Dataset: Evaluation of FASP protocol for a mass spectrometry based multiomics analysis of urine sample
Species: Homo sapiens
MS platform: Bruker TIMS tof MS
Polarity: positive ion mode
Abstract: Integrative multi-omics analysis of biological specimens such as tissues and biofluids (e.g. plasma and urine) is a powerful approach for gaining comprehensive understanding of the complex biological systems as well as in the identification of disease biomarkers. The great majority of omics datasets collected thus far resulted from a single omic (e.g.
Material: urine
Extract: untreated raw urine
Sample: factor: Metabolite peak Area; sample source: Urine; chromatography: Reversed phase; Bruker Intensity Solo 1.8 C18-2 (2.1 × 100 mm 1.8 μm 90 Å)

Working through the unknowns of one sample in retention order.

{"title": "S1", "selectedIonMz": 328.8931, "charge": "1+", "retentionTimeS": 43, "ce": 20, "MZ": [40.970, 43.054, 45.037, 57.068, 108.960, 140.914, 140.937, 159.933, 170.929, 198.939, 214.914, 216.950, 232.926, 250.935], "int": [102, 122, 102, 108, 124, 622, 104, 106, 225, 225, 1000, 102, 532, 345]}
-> Likely inorganic or metal-containing ion.

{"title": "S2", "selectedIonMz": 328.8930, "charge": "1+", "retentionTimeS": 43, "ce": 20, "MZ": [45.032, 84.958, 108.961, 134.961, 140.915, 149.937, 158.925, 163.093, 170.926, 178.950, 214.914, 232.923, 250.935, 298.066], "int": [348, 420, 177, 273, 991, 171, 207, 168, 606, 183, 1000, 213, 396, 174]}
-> Likely inorganic or metal-containing ion.

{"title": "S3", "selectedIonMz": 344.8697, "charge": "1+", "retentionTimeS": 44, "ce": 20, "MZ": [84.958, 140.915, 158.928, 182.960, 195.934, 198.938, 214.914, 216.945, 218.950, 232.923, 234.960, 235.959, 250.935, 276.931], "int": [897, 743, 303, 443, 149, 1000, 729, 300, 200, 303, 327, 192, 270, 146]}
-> Likely inorganic or metal-containing ion.

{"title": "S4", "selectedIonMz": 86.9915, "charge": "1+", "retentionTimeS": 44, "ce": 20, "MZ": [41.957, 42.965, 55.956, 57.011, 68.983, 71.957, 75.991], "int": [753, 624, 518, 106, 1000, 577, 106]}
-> Likely inorganic or metal-containing ion.

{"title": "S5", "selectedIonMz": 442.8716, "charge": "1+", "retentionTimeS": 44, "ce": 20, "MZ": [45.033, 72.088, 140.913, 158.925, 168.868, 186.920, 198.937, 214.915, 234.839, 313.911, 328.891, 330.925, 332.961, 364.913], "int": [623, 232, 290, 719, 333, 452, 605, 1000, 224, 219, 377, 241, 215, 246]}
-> Likely inorganic or metal-containing ion.

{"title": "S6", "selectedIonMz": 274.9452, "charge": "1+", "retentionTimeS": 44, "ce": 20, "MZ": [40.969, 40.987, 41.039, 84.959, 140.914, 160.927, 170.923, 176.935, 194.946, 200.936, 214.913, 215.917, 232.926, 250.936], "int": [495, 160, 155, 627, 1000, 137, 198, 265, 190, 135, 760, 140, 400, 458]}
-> Likely inorganic or metal-containing ion.

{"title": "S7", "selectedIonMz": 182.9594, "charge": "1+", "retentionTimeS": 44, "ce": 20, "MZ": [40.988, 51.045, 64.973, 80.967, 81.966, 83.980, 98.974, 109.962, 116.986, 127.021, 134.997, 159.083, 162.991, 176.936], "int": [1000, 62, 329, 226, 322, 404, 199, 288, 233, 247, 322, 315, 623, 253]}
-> Likely inorganic or metal-containing ion.

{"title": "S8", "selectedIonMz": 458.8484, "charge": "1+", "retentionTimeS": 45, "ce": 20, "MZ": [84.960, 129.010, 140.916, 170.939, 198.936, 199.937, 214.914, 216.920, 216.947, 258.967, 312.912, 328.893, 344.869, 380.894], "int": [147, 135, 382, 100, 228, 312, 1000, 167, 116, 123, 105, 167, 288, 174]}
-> Likely inorganic or metal-containing ion.

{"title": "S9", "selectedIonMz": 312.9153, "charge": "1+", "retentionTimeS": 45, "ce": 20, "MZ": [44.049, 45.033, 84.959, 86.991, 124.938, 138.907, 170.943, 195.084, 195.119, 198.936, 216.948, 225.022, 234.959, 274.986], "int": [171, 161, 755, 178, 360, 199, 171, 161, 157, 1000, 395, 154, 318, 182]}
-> Likely inorganic or metal-containing ion.

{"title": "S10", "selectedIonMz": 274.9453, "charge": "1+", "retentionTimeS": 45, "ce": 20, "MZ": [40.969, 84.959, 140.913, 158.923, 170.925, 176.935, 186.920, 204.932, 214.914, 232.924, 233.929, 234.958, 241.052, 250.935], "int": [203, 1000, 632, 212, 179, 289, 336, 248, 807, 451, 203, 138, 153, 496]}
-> Likely inorganic or metal-containing ion. The spectrum may be mixed.

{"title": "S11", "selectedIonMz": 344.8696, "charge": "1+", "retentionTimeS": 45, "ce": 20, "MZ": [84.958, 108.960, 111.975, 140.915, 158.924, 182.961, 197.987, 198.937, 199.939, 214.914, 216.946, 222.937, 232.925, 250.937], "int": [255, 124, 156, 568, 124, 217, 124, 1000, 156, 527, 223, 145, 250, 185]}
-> Likely inorganic or metal-containing ion.

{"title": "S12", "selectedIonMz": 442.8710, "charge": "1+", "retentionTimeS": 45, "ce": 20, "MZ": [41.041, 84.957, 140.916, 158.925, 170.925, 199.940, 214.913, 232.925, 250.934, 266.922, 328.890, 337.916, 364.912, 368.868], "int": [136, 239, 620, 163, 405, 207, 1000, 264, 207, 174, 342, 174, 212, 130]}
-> Likely inorganic or metal-containing ion.

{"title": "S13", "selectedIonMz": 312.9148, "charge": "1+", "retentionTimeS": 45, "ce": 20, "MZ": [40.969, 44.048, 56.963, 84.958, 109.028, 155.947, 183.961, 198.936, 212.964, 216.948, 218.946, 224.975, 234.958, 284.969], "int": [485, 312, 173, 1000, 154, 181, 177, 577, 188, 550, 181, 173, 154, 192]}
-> Likely inorganic or metal-containing ion.

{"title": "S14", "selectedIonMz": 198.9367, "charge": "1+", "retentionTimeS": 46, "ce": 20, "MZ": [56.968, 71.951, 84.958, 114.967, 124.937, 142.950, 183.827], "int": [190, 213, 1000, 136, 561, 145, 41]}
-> Likely inorganic or metal-containing ion.

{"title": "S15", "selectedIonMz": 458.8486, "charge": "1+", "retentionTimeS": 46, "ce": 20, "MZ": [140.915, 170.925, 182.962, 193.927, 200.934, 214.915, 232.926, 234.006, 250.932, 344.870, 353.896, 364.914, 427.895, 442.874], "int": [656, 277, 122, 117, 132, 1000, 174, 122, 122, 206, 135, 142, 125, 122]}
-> Likely inorganic or metal-containing ion.

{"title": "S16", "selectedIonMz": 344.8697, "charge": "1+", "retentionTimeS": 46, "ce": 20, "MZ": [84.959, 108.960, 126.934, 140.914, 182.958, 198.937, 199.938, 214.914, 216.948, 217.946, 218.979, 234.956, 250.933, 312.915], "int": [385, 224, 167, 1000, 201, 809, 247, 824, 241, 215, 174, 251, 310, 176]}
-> Likely inorganic or metal-containing ion.

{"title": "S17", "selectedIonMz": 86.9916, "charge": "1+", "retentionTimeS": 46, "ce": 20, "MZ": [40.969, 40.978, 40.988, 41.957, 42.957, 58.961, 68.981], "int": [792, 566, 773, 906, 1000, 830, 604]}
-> Likely inorganic or metal-containing ion.

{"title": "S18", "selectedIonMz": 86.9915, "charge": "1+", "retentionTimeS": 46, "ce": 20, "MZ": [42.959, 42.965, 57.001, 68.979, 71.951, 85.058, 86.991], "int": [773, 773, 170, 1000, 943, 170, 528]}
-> Likely inorganic or metal-containing ion.

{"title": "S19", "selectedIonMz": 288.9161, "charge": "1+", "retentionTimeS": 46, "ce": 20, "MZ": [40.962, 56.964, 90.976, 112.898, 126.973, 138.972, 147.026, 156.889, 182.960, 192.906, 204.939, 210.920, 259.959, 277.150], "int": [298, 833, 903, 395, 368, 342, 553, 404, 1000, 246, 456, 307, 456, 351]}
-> Likely inorganic or metal-containing ion.

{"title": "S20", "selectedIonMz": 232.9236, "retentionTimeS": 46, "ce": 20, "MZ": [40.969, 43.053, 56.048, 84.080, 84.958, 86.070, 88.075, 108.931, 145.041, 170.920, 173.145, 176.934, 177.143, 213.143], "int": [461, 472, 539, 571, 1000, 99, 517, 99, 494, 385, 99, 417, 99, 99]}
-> No confident match or formula.

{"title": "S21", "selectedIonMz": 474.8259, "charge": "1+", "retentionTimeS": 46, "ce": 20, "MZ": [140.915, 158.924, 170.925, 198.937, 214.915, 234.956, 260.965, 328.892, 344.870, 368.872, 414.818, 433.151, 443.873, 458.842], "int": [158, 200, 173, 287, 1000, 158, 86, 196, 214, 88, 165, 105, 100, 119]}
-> Likely inorganic or metal-containing ion.

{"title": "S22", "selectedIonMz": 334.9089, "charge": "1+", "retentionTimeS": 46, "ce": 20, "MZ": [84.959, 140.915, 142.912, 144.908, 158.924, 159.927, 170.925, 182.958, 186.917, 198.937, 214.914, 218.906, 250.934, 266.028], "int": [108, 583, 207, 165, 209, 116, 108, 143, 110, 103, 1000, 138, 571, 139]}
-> Likely inorganic or metal-containing ion.

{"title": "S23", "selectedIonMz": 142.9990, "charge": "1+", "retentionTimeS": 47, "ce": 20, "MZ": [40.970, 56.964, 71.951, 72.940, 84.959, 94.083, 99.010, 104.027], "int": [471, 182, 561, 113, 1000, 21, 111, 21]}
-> Likely inorganic or metal-containing ion.

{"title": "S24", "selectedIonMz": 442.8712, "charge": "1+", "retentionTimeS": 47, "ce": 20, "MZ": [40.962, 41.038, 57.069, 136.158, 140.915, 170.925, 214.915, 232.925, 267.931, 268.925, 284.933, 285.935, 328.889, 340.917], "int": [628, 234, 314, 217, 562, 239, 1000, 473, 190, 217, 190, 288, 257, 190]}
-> Likely inorganic or metal-containing ion.

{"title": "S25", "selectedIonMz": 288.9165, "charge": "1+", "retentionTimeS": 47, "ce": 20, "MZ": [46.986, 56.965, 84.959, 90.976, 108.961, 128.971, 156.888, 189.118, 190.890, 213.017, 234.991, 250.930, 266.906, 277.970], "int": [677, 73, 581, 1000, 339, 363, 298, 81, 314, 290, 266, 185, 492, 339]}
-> Likely inorganic or metal-containing ion.

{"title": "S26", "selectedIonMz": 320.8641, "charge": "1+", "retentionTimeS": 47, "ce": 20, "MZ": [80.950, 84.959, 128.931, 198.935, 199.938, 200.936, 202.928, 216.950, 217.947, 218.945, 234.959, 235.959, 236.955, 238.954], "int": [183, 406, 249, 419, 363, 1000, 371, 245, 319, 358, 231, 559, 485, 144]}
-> Likely inorganic or metal-containing ion.

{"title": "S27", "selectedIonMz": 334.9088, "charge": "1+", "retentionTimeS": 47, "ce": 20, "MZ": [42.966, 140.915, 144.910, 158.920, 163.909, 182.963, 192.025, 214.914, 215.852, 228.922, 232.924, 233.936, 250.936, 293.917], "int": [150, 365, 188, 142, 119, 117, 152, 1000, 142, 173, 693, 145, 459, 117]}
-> Likely inorganic or metal-containing ion.

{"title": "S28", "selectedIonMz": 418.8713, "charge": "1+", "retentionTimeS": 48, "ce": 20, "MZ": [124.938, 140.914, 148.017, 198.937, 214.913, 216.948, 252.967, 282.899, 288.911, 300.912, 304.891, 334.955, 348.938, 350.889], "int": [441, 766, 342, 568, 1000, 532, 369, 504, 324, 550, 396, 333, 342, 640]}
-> Likely inorganic or metal-containing ion.

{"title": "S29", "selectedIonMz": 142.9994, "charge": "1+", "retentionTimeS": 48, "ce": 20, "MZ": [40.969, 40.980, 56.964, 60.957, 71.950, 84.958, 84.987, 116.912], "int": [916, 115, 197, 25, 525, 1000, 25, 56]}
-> Likely inorganic or metal-containing ion.
